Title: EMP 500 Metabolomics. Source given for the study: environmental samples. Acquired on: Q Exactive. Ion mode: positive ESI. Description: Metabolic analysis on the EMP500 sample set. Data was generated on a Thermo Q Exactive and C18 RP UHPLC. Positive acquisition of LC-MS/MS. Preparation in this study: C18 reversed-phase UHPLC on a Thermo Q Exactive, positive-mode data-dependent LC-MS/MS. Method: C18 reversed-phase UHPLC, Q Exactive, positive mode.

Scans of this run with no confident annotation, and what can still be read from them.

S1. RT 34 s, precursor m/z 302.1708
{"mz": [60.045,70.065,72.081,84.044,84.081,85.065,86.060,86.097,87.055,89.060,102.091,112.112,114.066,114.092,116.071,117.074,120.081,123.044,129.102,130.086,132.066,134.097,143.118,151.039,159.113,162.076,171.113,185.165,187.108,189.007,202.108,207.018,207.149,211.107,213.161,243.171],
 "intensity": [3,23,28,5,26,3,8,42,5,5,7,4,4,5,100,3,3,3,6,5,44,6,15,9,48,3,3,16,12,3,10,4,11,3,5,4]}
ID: [M+H]+ of C13H23N3O5; a weak lead is Ser-Val-Pro, CC(C)C(NC(=O)C(N)CO)C(=O)N1CCCC1C(=O)O or something close to it.
Annotated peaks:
70.065 = C4H8N+
72.081 = C4H10N+
84.044 = C4H6NO+
84.081 = C5H10N+
86.060 = C4H8NO+
86.097 = C5H12N+
87.055 = C3H7N2O+
89.060 = C4H9O2+
102.091 = C5H12NO+
112.112 = C7H14N+
114.092 = C6H12NO+
116.071 = C5H10NO2+
129.102 = C6H13N2O+
130.086 = C6H12NO2+
132.066 = C5H10NO3+
134.097 = C9H12N+
143.118 = C7H15N2O+
151.039 = C8H7O3+
159.113 = C7H15N2O2+
185.165 = C10H21N2O+
187.108 = C8H15N2O3+
202.108 = C9H16NO4+
207.149 = C12H19N2O+
213.161 = C11H21N2O2+
Candidates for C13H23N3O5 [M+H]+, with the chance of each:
Ser-Val-Pro, CC(C)C(NC(=O)C(N)CO)C(=O)N1CCCC1C(=O)O: 0.65
none of these: 0.35

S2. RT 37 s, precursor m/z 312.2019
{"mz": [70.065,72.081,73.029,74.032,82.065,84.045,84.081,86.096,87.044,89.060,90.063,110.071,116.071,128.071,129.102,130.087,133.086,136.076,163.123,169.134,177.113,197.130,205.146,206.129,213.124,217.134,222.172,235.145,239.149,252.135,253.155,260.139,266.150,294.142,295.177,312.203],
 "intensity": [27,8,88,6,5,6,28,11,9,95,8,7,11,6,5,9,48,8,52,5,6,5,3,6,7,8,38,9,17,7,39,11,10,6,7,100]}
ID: Ion formula probably C13H30NO7+. A better scan would help confirm this.
Annotated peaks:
73.029 = C3H5O2+
87.044 = C4H7O2+
89.060 = C4H9O2+
133.086 = C6H13O3+
177.113 = C8H17O4+
239.149 = C10H23O6+
295.177 = C13H27O7+
312.203 = C13H30NO7+ (precursor)

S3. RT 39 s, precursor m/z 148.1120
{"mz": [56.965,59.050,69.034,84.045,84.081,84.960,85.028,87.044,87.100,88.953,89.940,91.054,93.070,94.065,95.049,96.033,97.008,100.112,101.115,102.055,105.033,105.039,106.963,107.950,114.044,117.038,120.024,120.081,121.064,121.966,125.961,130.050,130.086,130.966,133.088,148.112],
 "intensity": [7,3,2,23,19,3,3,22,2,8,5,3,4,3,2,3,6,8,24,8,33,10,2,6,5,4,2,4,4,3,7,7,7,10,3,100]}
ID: Ion formula probably C10H14N+.

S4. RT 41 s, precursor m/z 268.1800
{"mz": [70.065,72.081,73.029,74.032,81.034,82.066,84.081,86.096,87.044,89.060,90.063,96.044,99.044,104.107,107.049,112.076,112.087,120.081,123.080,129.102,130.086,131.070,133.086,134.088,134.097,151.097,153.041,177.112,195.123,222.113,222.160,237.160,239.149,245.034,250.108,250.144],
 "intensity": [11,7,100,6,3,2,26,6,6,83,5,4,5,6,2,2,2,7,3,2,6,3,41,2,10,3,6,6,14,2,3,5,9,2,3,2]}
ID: Low-mass fragments fit 134.097 C9H12N+, 120.081 C8H10N+, 104.107 C5H14NO+, 89.060 C4H9O2+, 86.096 C5H12N+, 84.081 C5H10N+, 72.081 C4H10N+, 70.065 C4H8N+. No formula scored well. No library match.

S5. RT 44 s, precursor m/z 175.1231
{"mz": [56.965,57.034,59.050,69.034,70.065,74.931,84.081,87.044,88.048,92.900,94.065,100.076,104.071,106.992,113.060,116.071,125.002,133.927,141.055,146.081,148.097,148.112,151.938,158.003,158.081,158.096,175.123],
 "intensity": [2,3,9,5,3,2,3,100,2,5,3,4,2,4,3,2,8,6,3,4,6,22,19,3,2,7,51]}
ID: Ion formula probably C11H15N2+. This ion alone may not settle the call. Much of the strong signal is not assigned to this ion.

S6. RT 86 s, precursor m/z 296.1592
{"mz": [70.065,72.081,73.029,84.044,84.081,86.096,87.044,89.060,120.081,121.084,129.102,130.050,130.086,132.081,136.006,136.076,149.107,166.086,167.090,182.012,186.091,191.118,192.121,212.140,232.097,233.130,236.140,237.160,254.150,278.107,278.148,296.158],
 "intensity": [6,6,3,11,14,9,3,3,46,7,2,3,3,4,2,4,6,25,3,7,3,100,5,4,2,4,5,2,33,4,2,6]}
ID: Ion formula probably C14H22N3O4+.
Annotated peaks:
70.065 = C4H8N+
72.081 = C4H10N+
84.044 = C4H6NO+
84.081 = C5H10N+
86.096 = C5H12N+
120.081 = C8H10N+
132.081 = C9H10N+
136.076 = C8H10NO+
149.107 = C9H13N2+
166.086 = C9H12NO2+
191.118 = C11H15N2O+
212.140 = C10H18N3O2+
233.130 = C13H17N2O2+
236.140 = C12H18N3O2+
254.150 = C12H20N3O3+
296.158 = C14H22N3O4+ (precursor)
Candidates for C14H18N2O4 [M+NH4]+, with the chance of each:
2-(2-acetamidopropanoylamino)-3-phenylpropanoic acid, CC(=O)NC(C)C(=O)NC(Cc1ccccc1)C(=O)O: 0.15
none of these: 0.85

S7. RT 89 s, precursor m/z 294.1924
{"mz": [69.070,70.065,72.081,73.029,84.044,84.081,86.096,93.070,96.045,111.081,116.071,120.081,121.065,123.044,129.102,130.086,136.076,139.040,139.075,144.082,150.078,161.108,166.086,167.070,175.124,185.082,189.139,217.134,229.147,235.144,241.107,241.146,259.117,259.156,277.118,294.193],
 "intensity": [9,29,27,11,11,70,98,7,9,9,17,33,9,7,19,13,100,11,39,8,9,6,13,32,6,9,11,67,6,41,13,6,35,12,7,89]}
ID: Ion formula probably C13H28NO6+. A better scan would help confirm this.
Annotated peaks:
69.070 = C5H9+
70.065 = C4H8N+
72.081 = C4H10N+
73.029 = C3H5O2+
84.044 = C4H6NO+
84.081 = C5H10N+
86.096 = C5H12N+
93.070 = C7H9+
96.045 = C5H6NO+
111.081 = C7H11O+
116.071 = C5H10NO2+
120.081 = C8H10N+
121.065 = C8H9O+
123.044 = C7H7O2+
130.086 = C6H12NO2+
136.076 = C8H10NO+
139.040 = C7H7O3+
139.075 = C8H11O2+
144.082 = C10H10N+
294.193 = C13H28NO6+ (precursor)

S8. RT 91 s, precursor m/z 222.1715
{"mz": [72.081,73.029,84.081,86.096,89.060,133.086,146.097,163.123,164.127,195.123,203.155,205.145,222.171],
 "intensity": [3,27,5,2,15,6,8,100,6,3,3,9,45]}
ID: Ion formula probably C11H20N5+.
Annotated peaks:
84.081 = C5H10N+
163.123 = C10H15N2+
205.145 = C11H17N4+
222.171 = C11H20N5+ (precursor)

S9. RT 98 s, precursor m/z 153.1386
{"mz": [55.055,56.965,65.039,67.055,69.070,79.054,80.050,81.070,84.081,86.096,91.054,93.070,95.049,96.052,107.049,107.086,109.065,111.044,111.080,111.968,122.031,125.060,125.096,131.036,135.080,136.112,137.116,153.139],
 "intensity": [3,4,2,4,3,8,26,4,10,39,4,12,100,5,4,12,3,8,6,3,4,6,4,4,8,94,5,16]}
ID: Ion formula probably C9H17N2+.
Annotated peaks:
79.054 = C6H7+
80.050 = C5H6N+
81.070 = C6H9+
84.081 = C5H10N+
86.096 = C5H12N+
93.070 = C7H9+
107.086 = C8H11+
136.112 = C9H14N+
153.139 = C9H17N2+ (precursor)

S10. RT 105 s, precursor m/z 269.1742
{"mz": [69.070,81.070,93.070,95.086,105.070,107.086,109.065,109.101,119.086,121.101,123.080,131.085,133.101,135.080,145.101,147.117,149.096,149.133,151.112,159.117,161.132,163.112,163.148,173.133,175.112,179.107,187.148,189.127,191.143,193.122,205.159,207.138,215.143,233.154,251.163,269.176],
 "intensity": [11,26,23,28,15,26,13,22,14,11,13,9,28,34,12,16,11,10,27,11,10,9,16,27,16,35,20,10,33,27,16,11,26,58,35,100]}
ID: Precursor loses H2O to 251.163, 2 H2O to 233.154, 3 H2O to 215.143, CH2O2 + H2O to 205.159. Low-mass fragments fit 163.148 C12H19+, 163.112 C11H15O+, 161.132 C12H17+, 149.133 C11H17+, 147.117 C11H15+, 133.101 C10H13+, 121.101 C9H13+, 119.086 C9H11+, 109.101 C8H13+, 107.086 C8H11+, 105.070 C8H9+, 95.086 C7H11+, 93.070 C7H9+, 81.070 C6H9+, 69.070 C5H9+. No formula scored well. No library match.

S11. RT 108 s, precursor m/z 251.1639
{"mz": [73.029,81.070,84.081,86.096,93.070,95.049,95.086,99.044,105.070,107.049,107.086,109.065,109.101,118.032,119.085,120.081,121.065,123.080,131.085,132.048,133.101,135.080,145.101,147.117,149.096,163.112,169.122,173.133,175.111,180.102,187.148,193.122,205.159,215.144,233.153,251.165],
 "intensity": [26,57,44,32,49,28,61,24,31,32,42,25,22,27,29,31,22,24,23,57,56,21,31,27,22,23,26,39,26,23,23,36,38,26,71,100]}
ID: Precursor loses H2O to 233.153, 2 H2O to 215.144, CH2O2 to 205.159, CH2O2 + H2O to 187.148. Low-mass fragments fit 173.133 C13H17+, 149.096 C10H13O+, 147.117 C11H15+, 145.101 C11H13+, 133.101 C10H13+, 131.085 C10H11+, 121.065 C8H9O+, 119.085 C9H11+, 109.101 C8H13+, 107.086 C8H11+, 107.049 C7H7O+, 105.070 C8H9+, 95.086 C7H11+, 93.070 C7H9+, 86.096 C5H12N+, 84.081 C5H10N+, 81.070 C6H9+, 73.029 C3H5O2+. No formula scored well. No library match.

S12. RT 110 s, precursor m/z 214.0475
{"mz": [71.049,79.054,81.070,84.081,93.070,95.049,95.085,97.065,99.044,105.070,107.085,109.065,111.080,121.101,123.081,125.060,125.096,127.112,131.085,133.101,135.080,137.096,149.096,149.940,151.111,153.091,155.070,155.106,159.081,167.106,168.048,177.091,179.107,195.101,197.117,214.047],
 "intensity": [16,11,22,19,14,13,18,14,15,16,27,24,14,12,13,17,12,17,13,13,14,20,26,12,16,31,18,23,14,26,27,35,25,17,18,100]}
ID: Ion formula probably C10H9NNaO3+. This ion alone may not settle the call. Much of the strong signal is not assigned to this ion.

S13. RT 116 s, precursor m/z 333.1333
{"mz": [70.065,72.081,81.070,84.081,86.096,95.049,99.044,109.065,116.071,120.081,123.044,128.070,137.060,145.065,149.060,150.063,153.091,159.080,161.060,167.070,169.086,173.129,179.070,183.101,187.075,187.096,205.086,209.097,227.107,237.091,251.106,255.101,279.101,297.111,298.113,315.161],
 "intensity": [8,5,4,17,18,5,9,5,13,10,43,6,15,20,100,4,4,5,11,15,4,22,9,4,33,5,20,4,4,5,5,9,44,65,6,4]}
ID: Precursor loses 2 H2O to 297.111, 3 H2O to 279.101, C6H10O4 to 187.075. Low-mass fragments fit 120.081 C8H10N+, 116.071 C5H10NO2+, 86.096 C5H12N+, 84.081 C5H10N+, 70.065 C4H8N+. Ranked ion formulas (unconfirmed): C10H27N2O6P2+ 0.17. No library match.

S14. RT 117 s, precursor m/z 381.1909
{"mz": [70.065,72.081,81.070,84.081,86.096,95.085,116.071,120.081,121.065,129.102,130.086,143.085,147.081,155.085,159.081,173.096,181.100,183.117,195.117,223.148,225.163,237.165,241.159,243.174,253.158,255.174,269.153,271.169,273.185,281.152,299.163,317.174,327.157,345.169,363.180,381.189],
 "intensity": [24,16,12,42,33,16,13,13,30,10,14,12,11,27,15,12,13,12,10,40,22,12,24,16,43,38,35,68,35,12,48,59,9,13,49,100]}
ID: Precursor loses H2O to 363.180, 2 H2O to 345.169, CH2O2 + H2O to 317.174. Ranked ion formulas (unconfirmed): C21H25N4O3+ 0.71. The first would be C21H24N4O3 as [M+H]+. Under C21H25N4O3+: assigned ions: 363.180 C21H23N4O2+, 345.169 C21H21N4O+, 299.163 C19H23O3+, 271.169 C18H23O2+, 269.153 C18H21O2+, 255.174 C18H23O+, 253.158 C18H21O+, 243.174 C17H23O+, 241.159 C17H21O+, 237.165 C18H21+, 225.163 C17H21+, 223.148 C17H19+, 195.117 C15H15+, 183.117 C14H15+, 181.100 C14H13+, 173.096 C12H13O+, 159.081 C11H11O+, 155.085 C12H11+, 147.081 C10H11O+, 143.085 C11H11+, 130.086 C6H12NO2+, 129.102 C6H13N2O+, 121.065 C8H9O+, 120.081 C8H10N+, 116.071 C5H10NO2+, 95.085 C7H11+, 86.096 C5H12N+, 84.081 C5H10N+, 81.070 C6H9+, 72.081 C4H10N+, 70.065 C4H8N+. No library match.

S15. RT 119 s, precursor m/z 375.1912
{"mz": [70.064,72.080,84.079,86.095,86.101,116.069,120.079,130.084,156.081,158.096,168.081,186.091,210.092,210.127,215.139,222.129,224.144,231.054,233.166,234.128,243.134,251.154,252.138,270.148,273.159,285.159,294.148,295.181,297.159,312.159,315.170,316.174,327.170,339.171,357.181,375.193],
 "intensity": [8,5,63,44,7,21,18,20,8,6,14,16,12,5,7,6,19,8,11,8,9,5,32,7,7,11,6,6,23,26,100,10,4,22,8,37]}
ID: C20H27N2O5+; most likely C20H26N2O5 as [M+H]+. No structure assigned.
Annotated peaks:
156.081 = C11H10N+
158.096 = C11H12N+
168.081 = C12H10N+
186.091 = C12H12NO+
210.092 = C14H12NO+
210.127 = C15H16N+
215.139 = C10H19N2O3+
224.144 = C16H18N+
233.166 = C14H21N2O+
234.128 = C17H16N+
243.134 = C11H19N2O4+
251.154 = C17H19N2+
252.138 = C17H18NO+
270.148 = C17H20NO2+
273.159 = C16H21N2O2+
285.159 = C17H21N2O2+
294.148 = C19H20NO2+
295.181 = C19H23N2O+
297.159 = C18H21N2O2+
312.159 = C19H22NO3+
315.170 = C18H23N2O3+
327.170 = C19H23N2O3+
339.171 = C20H23N2O3+
357.181 = C20H25N2O4+
375.193 = C20H27N2O5+ (precursor)

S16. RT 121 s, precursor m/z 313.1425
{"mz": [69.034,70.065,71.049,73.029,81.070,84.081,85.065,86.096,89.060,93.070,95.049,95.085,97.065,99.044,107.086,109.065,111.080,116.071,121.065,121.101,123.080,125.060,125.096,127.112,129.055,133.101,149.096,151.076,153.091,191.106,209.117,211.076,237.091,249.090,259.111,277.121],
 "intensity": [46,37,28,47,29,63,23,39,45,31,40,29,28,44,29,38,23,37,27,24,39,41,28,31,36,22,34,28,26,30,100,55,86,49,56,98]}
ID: Precursor loses 2 H2O to 277.121, 3 H2O to 259.111. Low-mass fragments fit 133.101 C10H13+, 129.055 C6H9O3+, 127.112 C8H15O+, 125.096 C8H13O+, 121.101 C9H13+, 121.065 C8H9O+, 116.071 C5H10NO2+, 109.065 C7H9O+, 107.086 C8H11+, 97.065 C6H9O+, 95.085 C7H11+, 93.070 C7H9+, 89.060 C4H9O2+, 86.096 C5H12N+, 85.065 C5H9O+, 84.081 C5H10N+, 81.070 C6H9+, 73.029 C3H5O2+, 71.049 C4H7O+, 70.065 C4H8N+, 69.034 C4H5O+. No formula scored well. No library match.
